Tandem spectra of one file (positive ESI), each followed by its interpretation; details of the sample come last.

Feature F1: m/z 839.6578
(184.0728 10000) [C5H15NO4P+]  (776.6086 1757) [C47H85O6P+•]  (61.9420 1487)  (564.5526 1418) [C40H70N+]  (169.0961 1396) [C8H13N2O2+]  (659.5178 1329)  (245.1492 1306) [C11H21N2O4+]  (342.3061 1306)  (116.0375 1284)  (419.3379 1284)
ID: Tentatively the lipid PC O-40:5 (C48H88NO7P, [M+NH4]+). A better scan would help confirm this. Confidence 0.68. It comes off at 9.6 min.

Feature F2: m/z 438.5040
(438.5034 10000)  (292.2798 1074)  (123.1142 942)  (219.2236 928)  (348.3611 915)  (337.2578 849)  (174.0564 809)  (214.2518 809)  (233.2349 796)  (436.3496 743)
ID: Ion formula probably C30H64N+. It comes off at 9.8 min.

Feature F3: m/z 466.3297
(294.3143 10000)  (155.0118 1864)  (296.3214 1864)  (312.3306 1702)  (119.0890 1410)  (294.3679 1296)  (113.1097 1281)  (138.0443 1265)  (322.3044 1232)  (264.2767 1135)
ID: Tentatively the lipid LPE O-18:1 (C23H48NO6P, [M+H]+). It comes off at 6.9 min.

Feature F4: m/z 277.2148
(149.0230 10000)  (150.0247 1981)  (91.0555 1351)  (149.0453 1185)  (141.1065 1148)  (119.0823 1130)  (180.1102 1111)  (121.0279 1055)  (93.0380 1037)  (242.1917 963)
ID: Ion formula probably C18H29O2+. A better scan would help confirm this. Much of the strong signal is not assigned to this ion. It comes off at 6.6 min.

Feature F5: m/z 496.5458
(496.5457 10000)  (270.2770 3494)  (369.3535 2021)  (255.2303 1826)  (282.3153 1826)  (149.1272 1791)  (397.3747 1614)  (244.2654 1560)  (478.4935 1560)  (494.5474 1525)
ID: Ion formula probably C33H70NO+. Much of the strong signal is not assigned to this ion. It comes off at 9.3 min.

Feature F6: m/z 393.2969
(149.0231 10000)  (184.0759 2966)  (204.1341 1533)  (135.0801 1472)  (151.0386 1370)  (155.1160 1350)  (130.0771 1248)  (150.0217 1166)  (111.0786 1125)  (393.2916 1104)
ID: Ion formula probably C22H42NaO4+. A better scan would help confirm this. It comes off at 9.0 min.

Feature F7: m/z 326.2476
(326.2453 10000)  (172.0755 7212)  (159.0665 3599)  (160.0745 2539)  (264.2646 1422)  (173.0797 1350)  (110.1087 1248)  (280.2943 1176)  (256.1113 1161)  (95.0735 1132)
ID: Composition C22H32NO+; not identified further. It comes off at 6.7 min.

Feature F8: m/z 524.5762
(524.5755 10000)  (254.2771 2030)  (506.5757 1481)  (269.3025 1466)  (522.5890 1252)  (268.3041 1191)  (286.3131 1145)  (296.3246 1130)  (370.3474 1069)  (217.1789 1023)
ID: Ion formula probably C35H74NO+. Much of the strong signal is not assigned to this ion. It comes off at 9.3 min.

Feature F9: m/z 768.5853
(184.0737 10000) [C5H15NO4P+]  (164.0066 1707)  (146.9812 1375)  (710.5307 1364)  (409.3404 1283)  (367.3198 1191) [C23H43O3+]  (631.5811 1065)  (711.4767 1019)  (563.5265 939)  (726.5151 905)
ID: Ion formula probably C44H83NO7P+. A better scan would help confirm this. Confidence 0.70. It comes off at 8.7 min.

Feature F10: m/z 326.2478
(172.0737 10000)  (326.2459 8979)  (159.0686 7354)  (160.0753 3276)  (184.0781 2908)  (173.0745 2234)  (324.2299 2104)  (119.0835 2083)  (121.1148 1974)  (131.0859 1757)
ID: Ion formula probably C22H32NO+. Much of the strong signal is not assigned to this ion. It comes off at 6.4 min.

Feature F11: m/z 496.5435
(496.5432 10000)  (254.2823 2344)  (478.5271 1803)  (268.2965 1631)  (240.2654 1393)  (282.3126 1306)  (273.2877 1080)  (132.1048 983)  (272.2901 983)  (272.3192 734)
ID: Ion formula probably C33H70NO+. A better scan would help confirm this. It comes off at 10.8 min.

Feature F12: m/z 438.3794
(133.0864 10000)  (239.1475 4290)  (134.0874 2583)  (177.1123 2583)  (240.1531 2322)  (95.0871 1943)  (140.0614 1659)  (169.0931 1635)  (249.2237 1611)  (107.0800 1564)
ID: Ion formula probably C23H52NO6+. Much of the strong signal is not assigned to this ion. It comes off at 7.2 min.

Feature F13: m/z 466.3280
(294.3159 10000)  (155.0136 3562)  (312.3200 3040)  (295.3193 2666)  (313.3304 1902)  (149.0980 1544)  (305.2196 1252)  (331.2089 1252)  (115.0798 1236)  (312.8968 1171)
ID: Ion formula probably C23H49NO6P+. It comes off at 7.0 min.

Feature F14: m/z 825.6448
(184.0734 10000) [C5H15NO4P+]  (640.5944 1068)  (823.3801 1010)  (420.7352 917)  (825.6434 905) [C47H90N2O7P+ precursor]  (389.3493 882)  (140.1521 765)  (428.3407 765)  (420.3480 754) [C26H46NO3+]  (549.0837 754)
ID: Ion formula probably C47H90N2O7P+. It comes off at 9.6 min.

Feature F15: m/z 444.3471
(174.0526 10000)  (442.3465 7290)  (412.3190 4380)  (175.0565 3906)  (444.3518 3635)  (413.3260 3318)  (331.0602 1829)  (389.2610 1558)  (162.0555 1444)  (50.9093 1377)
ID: Ion formula probably C28H46NO3+. Much of the strong signal is not assigned to this ion. It comes off at 10.3 min.

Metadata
Source given for the study: Pseudomonas aeruginosa group
Instrument: maXis
Sample: setting: pH 5; material: sputum culture in artificial CF medium; health: cystic fibrosis
Data set: WinCF pH Experiments
